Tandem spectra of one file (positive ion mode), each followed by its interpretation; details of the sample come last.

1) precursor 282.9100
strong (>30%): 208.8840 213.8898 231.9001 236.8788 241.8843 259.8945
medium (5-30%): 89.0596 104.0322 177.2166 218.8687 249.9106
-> Likely inorganic or metal-containing ion. Estimated probability 0.80. Retention 9.4 min.

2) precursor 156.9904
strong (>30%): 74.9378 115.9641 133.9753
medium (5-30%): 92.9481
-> Likely inorganic or metal-containing ion. Estimated probability 0.80. Retention 9.7 min.

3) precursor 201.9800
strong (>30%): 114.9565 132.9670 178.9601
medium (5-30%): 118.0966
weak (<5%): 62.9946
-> Likely inorganic or metal-containing ion. Estimated probability 0.80. Retention 10.0 min.

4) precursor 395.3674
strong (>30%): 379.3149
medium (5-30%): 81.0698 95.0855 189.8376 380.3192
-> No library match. No confident formula. Fragments with one fitting formula: 95.0855 C7H11+, 81.0698 C6H9+. Retention 11.9 min.

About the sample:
Organism: Mus musculus
MS platform: Q Exactive
Preparation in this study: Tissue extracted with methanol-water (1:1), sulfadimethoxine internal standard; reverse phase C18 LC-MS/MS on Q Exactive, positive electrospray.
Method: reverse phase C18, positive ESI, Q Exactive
Extract: methanol-water (1:1)
Title: ABX 3D Mouse Plates 1-16
Repository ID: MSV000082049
